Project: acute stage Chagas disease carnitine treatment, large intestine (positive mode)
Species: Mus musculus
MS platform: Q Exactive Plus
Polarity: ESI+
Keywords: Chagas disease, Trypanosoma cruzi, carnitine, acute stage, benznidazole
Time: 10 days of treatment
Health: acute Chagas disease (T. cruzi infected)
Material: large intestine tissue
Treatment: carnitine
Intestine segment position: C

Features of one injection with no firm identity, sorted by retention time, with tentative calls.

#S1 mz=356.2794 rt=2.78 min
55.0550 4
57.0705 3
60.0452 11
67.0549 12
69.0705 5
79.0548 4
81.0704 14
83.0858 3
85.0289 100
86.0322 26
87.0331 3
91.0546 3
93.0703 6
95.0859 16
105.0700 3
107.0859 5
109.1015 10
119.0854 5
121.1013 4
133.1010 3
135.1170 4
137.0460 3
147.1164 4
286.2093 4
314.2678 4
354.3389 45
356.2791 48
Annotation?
Best ion formula, uncertain: C20H38NO4+. Confidence 0.77.
Peak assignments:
- 60.0452 C2H6NO+
- 67.0549 C5H7+
- 69.0705 C5H9+
- 81.0704 C6H9+
- 85.0289 C4H5O2+
- 93.0703 C7H9+
- 95.0859 C7H11+
- 107.0859 C8H11+
- 109.1015 C8H13+
- 119.0854 C9H11+
- 135.1170 C10H15+
- 356.2791 precursor

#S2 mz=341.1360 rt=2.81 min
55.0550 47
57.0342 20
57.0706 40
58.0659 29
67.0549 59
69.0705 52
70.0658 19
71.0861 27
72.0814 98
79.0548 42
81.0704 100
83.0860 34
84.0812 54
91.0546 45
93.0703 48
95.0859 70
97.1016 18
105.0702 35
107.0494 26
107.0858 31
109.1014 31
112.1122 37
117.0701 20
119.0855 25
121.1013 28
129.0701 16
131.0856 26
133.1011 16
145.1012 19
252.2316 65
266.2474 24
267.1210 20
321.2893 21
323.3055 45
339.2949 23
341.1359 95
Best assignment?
By mass alone: 145.1012 C11H13+, 133.1011 C10H13+, 131.0856 C10H11+, 129.0701 C10H9+, 121.1013 C9H13+, 119.0855 C9H11+, 117.0701 C9H9+, 112.1122 C7H14N+, 109.1014 C8H13+, 107.0858 C8H11+, 105.0702 C8H9+, 97.1016 C7H13+, 95.0859 C7H11+, 93.0703 C7H9+, 91.0546 C7H7+, 84.0812 C5H10N+, 83.0860 C6H11+, 81.0704 C6H9+, 79.0548 C6H7+, 72.0814 C4H10N+, 71.0861 C5H11+, 70.0658 C4H8N+, 69.0705 C5H9+, 67.0549 C5H7+, 58.0659 C3H8N+, 57.0706 C4H9+, 57.0342 C3H5O+, 55.0550 C4H7+. Formula: undetermined. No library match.

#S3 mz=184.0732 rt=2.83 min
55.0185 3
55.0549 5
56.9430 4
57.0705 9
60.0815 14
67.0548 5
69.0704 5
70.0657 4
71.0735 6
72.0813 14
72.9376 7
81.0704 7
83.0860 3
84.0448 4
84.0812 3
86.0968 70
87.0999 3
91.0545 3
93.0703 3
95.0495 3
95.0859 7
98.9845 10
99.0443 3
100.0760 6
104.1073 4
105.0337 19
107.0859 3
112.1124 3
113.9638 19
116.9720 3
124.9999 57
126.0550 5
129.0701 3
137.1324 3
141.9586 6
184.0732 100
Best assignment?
The ion is C5H15NO4P+. This scan alone may not settle the call. Confidence 0.96.
Peak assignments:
- 55.0549 C4H7+
- 57.0705 C4H9+
- 60.0815 C3H10N+
- 67.0548 C5H7+
- 69.0704 C5H9+
- 70.0657 C4H8N+
- 72.0813 C4H10N+
- 84.0448 C4H6NO+
- 86.0968 C5H12N+
- 98.9845 H4O4P+
- 100.0760 C5H10NO+
- 104.1073 C5H14NO+
- 124.9999 C2H6O4P+
- 184.0732 precursor

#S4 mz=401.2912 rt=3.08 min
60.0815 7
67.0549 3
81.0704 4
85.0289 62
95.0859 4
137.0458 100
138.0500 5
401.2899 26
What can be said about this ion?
By mass alone: 85.0289 C4H5O2+, 60.0815 C3H10N+. Ranked ion formulas (unconfirmed): C23H37N4O2+ (score 0.16, explains 85%). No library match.

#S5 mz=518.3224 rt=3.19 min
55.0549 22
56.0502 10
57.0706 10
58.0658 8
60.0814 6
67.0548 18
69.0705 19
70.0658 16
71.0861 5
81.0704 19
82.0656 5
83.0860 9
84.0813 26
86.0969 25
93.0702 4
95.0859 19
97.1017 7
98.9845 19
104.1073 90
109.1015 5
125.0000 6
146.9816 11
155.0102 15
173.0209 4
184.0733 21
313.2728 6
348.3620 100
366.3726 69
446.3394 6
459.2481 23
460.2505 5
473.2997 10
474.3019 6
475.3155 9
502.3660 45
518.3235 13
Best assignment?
Probably LPC 16:0, C24H50NO7P, as [M+Na]+. Confidence 0.80.
Peak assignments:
- 55.0549 C4H7+
- 56.0502 C3H6N+
- 57.0706 C4H9+
- 58.0658 C3H8N+
- 60.0814 C3H10N+
- 67.0548 C5H7+
- 69.0705 C5H9+
- 70.0658 C4H8N+
- 71.0861 C5H11+
- 81.0704 C6H9+
- 82.0656 C5H8N+
- 83.0860 C6H11+
- 84.0813 C5H10N+
- 86.0969 C5H12N+
- 93.0702 C7H9+
- 95.0859 C7H11+
- 97.1017 C7H13+
- 104.1073 C5H14NO+
- 109.1015 C8H13+
- 146.9816 C2H5NaO4P+
- 313.2728 C19H37O3+
- 348.3620 C22H47NNa+
- 459.2481 C21H41NaO7P+
- 473.2997 C23H47NaO6P+
- 475.3155 C23H49NaO6P+
- 518.3235 precursor

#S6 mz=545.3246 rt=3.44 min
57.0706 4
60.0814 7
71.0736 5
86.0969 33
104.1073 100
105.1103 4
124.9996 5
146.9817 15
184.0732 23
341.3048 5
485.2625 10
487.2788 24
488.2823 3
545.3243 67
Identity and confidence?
By mass alone: 104.1073 C5H14NO+, 86.0969 C5H12N+, 60.0814 C3H10N+. Formula: undetermined. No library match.

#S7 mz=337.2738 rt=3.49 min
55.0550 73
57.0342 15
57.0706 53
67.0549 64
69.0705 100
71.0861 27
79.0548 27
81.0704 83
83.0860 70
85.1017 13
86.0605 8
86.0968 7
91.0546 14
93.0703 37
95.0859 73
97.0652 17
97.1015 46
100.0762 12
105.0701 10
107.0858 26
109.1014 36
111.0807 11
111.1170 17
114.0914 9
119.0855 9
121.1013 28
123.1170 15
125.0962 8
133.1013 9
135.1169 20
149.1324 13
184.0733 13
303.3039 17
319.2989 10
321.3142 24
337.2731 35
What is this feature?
Probably MG 18:2, C21H38O4, as [M+H-H2O]+. Confidence 0.89.
Peak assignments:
- 55.0550 C4H7+
- 57.0342 C3H5O+
- 57.0706 C4H9+
- 67.0549 C5H7+
- 69.0705 C5H9+
- 71.0861 C5H11+
- 79.0548 C6H7+
- 81.0704 C6H9+
- 83.0860 C6H11+
- 85.1017 C6H13+
- 91.0546 C7H7+
- 93.0703 C7H9+
- 95.0859 C7H11+
- 97.0652 C6H9O+
- 97.1015 C7H13+
- 105.0701 C8H9+
- 107.0858 C8H11+
- 109.1014 C8H13+
- 111.0807 C7H11O+
- 111.1170 C8H15+
- 119.0855 C9H11+
- 121.1013 C9H13+
- 123.1170 C9H15+
- 125.0962 C8H13O+
- 133.1013 C10H13+
- 135.1169 C10H15+
- 149.1324 C11H17+
- 337.2731 precursor

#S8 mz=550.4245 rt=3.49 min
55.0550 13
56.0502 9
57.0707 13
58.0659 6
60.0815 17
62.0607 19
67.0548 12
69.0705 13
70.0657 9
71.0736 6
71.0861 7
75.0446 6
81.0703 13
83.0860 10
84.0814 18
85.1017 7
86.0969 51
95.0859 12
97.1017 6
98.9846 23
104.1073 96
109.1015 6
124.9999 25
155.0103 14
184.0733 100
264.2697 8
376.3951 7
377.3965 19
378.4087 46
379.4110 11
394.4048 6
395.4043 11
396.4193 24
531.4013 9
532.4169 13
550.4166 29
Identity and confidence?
A weak lead: LPE O-24:1, C29H60NO6P, [M+H]+. This scan alone may not settle the call. Confidence 0.56.
Peak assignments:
- 55.0550 C4H7+
- 56.0502 C3H6N+
- 57.0707 C4H9+
- 58.0659 C3H8N+
- 60.0815 C3H10N+
- 62.0607 C2H8NO+
- 67.0548 C5H7+
- 69.0705 C5H9+
- 70.0657 C4H8N+
- 71.0861 C5H11+
- 75.0446 C3H7O2+
- 81.0703 C6H9+
- 83.0860 C6H11+
- 84.0814 C5H10N+
- 85.1017 C6H13+
- 86.0969 C5H12N+
- 95.0859 C7H11+
- 97.1017 C7H13+
- 98.9846 H4O4P+
- 104.1073 C5H14NO+
- 109.1015 C8H13+
- 124.9999 C2H6O4P+
- 155.0103 C3H8O5P+
- 184.0733 C5H15NO4P+
- 264.2697 C18H34N+
- 376.3951 C26H50N+
- 378.4087 C26H52N+
- 394.4048 C26H52NO+
- 396.4193 C26H54NO+
- 532.4169 C29H59NO5P+

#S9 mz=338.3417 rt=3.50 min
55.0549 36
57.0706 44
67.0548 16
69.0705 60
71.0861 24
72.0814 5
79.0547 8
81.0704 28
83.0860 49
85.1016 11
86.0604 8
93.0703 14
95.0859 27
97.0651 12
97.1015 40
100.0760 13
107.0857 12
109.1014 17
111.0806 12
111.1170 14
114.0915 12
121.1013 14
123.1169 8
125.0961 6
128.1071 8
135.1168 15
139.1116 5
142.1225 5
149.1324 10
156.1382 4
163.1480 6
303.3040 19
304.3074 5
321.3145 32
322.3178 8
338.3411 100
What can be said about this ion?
Ion C22H44NO+, likely [M+H]+ of C22H43NO; structure open. Class: Fatty Acyls. Confidence 0.93.
Peak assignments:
- 55.0549 C4H7+
- 57.0706 C4H9+
- 67.0548 C5H7+
- 69.0705 C5H9+
- 71.0861 C5H11+
- 72.0814 C4H10N+
- 79.0547 C6H7+
- 81.0704 C6H9+
- 83.0860 C6H11+
- 85.1016 C6H13+
- 86.0604 C4H8NO+
- 93.0703 C7H9+
- 95.0859 C7H11+
- 97.0651 C6H9O+
- 97.1015 C7H13+
- 100.0760 C5H10NO+
- 107.0857 C8H11+
- 109.1014 C8H13+
- 111.0806 C7H11O+
- 111.1170 C8H15+
- 114.0915 C6H12NO+
- 121.1013 C9H13+
- 123.1169 C9H15+
- 125.0961 C8H13O+
- 128.1071 C7H14NO+
- 135.1168 C10H15+
- 139.1116 C9H15O+
- 142.1225 C8H16NO+
- 149.1324 C11H17+
- 156.1382 C9H18NO+
- 163.1480 C12H19+
- 303.3040 C22H39+
- 321.3145 C22H41O+
- 338.3411 precursor

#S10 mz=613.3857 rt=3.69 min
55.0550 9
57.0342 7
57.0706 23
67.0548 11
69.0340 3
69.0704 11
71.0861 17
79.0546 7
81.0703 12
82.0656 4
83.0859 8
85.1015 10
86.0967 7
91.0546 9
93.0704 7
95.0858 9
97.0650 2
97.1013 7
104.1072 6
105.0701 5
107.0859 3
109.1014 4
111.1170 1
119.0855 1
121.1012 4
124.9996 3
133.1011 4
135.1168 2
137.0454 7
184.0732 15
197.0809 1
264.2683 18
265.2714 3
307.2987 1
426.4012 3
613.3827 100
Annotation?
By mass alone: 135.1168 C10H15+, 133.1011 C10H13+, 121.1012 C9H13+, 119.0855 C9H11+, 111.1170 C8H15+, 109.1014 C8H13+, 107.0859 C8H11+, 105.0701 C8H9+, 104.1072 C5H14NO+, 97.1013 C7H13+, 95.0858 C7H11+, 93.0704 C7H9+, 91.0546 C7H7+, 86.0967 C5H12N+, 85.1015 C6H13+, 83.0859 C6H11+, 82.0656 C5H8N+, 81.0703 C6H9+, 79.0546 C6H7+, 71.0861 C5H11+, 69.0704 C5H9+, 69.0340 C4H5O+, 67.0548 C5H7+, 57.0706 C4H9+, 57.0342 C3H5O+, 55.0550 C4H7+. Ranked ion formulas (unconfirmed): C35H53N2O7+ (score 0.11, explains 100%). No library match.

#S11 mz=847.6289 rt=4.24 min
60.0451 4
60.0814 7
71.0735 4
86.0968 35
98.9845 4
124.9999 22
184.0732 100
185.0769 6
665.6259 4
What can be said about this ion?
A weak lead: PS 40:1, C46H88NO10P, [M+H]+. The selected precursor is its M+1 isotope peak. Confidence 0.65.

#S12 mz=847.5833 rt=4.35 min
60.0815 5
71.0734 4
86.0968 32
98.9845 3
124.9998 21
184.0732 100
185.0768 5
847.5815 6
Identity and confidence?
By mass alone: 86.0968 C5H12N+, 60.0815 C3H10N+. Formula: undetermined. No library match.

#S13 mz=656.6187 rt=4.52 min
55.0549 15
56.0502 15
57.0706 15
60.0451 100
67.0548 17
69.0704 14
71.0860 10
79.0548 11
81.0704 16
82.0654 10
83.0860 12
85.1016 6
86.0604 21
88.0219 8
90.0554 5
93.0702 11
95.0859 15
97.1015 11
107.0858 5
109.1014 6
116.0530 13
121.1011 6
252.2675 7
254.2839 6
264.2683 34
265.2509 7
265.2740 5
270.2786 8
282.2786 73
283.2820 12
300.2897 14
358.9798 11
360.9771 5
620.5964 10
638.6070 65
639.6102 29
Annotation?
A weak lead: Cer 40:0;O4, C40H81NO5, [M+H]+. Confidence 0.57.
Peak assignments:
- 55.0549 C4H7+
- 56.0502 C3H6N+
- 57.0706 C4H9+
- 60.0451 C2H6NO+
- 67.0548 C5H7+
- 69.0704 C5H9+
- 71.0860 C5H11+
- 79.0548 C6H7+
- 81.0704 C6H9+
- 82.0654 C5H8N+
- 83.0860 C6H11+
- 85.1016 C6H13+
- 86.0604 C4H8NO+
- 90.0554 C3H8NO2+
- 93.0702 C7H9+
- 95.0859 C7H11+
- 97.1015 C7H13+
- 107.0858 C8H11+
- 109.1014 C8H13+
- 121.1011 C9H13+
- 254.2839 C17H36N+
- 264.2683 C18H34N+
- 270.2786 C17H36NO+
- 282.2786 C18H36NO+
- 300.2897 C18H38NO2+
- 620.5964 C40H78NO3+
- 638.6070 C40H80NO4+

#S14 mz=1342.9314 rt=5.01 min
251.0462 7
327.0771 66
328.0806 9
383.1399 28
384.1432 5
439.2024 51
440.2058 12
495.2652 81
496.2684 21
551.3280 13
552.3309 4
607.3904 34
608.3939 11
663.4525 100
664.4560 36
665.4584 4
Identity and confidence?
The ion is C84H130NO8P2+. Another ion of the same compound would help confirm this.

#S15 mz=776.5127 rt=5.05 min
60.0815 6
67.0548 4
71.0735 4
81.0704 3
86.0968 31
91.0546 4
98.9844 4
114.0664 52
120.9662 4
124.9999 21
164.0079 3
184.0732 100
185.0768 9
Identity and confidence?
By mass alone: 114.0664 C4H8N3O+, 86.0968 C5H12N+, 60.0815 C3H10N+. Formula: undetermined. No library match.

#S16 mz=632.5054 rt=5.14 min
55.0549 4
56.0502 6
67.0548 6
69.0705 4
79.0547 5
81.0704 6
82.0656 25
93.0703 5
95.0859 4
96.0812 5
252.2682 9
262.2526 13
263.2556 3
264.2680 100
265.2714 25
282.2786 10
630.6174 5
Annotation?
By mass alone: 96.0812 C6H10N+, 82.0656 C5H8N+, 81.0704 C6H9+, 79.0547 C6H7+, 67.0548 C5H7+, 56.0502 C3H6N+. Ranked ion formulas (unconfirmed): C42H66NO3+ (score 0.47, explains 82%). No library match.
